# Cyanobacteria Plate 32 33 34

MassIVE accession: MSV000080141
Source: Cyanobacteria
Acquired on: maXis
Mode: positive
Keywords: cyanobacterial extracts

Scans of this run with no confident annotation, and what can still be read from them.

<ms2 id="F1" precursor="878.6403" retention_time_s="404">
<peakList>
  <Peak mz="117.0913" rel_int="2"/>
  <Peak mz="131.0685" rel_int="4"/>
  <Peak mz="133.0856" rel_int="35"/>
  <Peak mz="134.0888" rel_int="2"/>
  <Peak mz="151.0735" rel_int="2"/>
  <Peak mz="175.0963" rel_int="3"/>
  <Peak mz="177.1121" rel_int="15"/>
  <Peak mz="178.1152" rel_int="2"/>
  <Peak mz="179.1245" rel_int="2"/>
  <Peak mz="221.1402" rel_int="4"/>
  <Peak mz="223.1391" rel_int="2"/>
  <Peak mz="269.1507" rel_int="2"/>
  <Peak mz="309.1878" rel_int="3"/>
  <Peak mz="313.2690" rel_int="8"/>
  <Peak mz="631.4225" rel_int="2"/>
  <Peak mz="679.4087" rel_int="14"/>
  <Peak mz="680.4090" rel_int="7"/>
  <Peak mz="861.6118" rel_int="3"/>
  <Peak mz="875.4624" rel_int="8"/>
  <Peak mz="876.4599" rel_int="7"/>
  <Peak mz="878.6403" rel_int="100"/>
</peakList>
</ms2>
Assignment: Best ion formula, uncertain: C43H92NO16+.
Peak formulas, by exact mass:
  117.0913 C6H13O2+
  133.0856 C6H13O3+
  175.0963 C8H15O4+
  177.1121 C8H17O4+
  221.1402 C13H19NO2+•
  631.4225 C30H63O13+
  679.4087 C30H63O16+
  680.4090 C29H62NO16+
  861.6118 C43H89O16+ (NH3 lost)
  878.6403 precursor

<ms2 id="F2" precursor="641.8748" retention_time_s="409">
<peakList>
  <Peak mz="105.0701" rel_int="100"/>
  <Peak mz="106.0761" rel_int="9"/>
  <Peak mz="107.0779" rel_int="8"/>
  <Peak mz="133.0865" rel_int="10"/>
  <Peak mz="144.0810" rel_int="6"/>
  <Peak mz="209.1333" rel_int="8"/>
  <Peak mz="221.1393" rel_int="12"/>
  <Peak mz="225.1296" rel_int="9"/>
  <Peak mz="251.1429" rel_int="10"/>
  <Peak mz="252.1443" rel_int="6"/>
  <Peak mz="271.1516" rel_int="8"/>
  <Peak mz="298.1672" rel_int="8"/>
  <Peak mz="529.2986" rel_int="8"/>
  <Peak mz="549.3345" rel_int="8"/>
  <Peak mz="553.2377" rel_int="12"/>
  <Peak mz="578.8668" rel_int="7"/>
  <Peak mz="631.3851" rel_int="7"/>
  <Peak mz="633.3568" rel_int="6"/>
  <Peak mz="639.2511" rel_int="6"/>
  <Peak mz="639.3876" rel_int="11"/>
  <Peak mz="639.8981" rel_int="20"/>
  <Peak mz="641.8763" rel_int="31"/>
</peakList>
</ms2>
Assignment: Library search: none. No confident formula. Low-mass fragments fit 144.0810 C10H10N+, 133.0865 C6H13O3+, 105.0701 C8H9+.

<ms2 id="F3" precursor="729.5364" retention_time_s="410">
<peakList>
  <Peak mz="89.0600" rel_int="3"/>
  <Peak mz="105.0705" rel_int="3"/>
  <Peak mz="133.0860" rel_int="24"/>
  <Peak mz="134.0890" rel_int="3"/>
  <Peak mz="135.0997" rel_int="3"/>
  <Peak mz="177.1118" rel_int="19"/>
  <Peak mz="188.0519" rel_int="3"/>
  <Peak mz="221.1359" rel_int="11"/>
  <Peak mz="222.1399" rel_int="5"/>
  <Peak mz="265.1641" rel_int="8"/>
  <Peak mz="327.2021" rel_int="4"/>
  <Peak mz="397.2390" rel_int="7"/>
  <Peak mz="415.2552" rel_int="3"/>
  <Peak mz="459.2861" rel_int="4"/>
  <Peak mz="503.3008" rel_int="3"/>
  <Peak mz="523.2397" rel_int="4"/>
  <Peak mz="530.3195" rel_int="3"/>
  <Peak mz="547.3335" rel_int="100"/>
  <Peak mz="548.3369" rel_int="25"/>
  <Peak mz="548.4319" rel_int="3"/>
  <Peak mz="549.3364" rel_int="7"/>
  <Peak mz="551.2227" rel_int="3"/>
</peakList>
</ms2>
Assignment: Ion C37H77O13+, likely [M+H]+ of C37H76O13; structure open. Likely class: Organooxygen compounds.
Peak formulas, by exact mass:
  133.0860 C6H13O3+
  177.1118 C8H17O4+
  265.1641 C12H25O6+
  397.2390 C25H33O4+
  547.3335 C24H51O13+
Structure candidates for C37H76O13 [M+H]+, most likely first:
  CCCCCCCCCCCC(C)OCCOCCOCCOCCOCCOCCOCCOCCOCCOCCOCCOCCO (in silico) (0.12)
  CCCCCCCCCCCCCOCCOCCOCCOCCOCCOCCOCCOCCOCCOCCOCCOCCO (0.08)
  CCCCCCCC(CCCCC)OCCOCCOCCOCCOCCOCCOCCOCCOCCOCCOCCOCCO (0.04)
  CCCCCCC(CCCCC)COCCOCCOCCOCCOCCOCCOCCOCCOCCOCCOCCOCCO (0.03)
  none of these (0.73)

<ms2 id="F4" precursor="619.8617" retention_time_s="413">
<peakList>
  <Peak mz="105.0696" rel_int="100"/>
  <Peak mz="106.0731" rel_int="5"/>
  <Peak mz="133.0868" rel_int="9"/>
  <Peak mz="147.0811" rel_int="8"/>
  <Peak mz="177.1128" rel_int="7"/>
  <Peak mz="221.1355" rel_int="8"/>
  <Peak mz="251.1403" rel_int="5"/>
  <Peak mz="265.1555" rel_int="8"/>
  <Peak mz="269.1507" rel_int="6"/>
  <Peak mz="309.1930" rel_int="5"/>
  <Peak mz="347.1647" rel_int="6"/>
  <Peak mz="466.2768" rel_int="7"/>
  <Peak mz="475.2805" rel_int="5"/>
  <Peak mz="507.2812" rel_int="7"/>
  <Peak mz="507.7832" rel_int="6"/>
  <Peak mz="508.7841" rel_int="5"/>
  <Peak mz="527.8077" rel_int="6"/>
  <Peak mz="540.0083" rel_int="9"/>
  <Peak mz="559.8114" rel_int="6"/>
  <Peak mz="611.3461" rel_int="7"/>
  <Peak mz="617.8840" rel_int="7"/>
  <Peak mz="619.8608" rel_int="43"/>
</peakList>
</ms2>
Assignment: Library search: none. No confident formula. Low-mass fragments fit 133.0868 C6H13O3+, 105.0696 C8H9+.

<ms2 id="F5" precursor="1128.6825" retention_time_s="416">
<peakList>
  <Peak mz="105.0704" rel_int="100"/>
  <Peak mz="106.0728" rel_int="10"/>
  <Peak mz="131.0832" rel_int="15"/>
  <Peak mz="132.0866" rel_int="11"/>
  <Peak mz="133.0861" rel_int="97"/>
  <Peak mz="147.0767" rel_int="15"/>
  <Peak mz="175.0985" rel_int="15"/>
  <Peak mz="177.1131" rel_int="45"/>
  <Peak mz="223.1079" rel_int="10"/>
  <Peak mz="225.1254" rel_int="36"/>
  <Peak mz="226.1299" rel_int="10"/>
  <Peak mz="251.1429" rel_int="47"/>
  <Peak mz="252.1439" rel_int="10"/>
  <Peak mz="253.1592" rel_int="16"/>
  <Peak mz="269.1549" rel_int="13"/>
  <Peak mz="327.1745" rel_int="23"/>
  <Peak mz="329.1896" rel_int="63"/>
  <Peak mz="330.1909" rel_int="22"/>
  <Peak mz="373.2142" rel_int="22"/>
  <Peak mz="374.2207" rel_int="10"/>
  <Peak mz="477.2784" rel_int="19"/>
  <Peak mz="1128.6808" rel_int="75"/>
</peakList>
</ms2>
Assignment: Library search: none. No confident formula. Low-mass fragments fit 105.0704 C8H9+.

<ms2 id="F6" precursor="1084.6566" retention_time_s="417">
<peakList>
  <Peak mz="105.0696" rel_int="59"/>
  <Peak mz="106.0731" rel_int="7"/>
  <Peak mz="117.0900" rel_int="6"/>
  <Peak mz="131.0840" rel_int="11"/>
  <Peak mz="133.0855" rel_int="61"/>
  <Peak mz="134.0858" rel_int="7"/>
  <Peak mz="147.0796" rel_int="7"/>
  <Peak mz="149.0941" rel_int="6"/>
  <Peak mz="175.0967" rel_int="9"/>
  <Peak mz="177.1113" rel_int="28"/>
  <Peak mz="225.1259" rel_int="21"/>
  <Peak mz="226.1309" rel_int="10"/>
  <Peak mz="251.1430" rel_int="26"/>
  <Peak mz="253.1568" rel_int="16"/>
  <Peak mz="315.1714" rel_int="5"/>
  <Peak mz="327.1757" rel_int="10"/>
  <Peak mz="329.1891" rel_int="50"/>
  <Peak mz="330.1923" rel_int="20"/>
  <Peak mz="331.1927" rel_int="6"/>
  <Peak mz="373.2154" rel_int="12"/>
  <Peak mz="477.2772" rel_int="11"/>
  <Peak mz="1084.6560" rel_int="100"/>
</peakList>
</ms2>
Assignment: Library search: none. No confident formula. Low-mass fragments fit 105.0696 C8H9+.

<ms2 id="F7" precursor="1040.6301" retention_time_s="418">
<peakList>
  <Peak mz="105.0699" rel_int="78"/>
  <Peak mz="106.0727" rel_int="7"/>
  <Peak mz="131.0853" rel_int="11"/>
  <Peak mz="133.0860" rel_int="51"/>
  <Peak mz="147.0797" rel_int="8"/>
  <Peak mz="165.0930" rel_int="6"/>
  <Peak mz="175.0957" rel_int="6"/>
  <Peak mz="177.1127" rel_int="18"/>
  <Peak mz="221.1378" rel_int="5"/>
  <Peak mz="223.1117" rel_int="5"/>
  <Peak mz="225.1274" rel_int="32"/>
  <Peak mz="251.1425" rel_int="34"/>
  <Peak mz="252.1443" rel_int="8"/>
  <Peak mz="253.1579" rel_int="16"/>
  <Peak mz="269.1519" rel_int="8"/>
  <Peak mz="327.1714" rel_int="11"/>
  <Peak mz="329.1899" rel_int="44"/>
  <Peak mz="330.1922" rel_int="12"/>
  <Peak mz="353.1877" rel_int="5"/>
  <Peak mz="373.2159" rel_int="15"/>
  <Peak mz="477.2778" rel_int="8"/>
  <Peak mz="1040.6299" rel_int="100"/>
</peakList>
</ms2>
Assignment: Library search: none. No confident formula. Low-mass fragments fit 131.0853 C10H11+, 105.0699 C8H9+.

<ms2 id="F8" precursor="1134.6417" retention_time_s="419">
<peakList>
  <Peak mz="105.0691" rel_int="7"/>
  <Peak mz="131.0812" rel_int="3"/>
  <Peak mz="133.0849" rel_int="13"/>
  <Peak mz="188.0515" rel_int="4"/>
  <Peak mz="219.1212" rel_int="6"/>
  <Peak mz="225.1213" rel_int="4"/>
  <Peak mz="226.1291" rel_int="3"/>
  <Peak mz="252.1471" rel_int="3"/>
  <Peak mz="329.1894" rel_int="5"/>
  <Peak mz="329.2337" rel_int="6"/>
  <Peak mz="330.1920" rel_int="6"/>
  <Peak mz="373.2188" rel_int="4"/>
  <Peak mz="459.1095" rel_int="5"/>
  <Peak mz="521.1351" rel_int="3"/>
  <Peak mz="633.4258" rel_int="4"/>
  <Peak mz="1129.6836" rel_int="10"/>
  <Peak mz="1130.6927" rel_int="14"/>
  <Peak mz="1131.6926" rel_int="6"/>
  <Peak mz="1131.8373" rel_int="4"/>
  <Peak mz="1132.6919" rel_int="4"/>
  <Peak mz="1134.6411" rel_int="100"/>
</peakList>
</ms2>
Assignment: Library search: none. No confident formula. Low-mass fragments fit 131.0812 C5H11N2O2+, 105.0691 C8H9+.
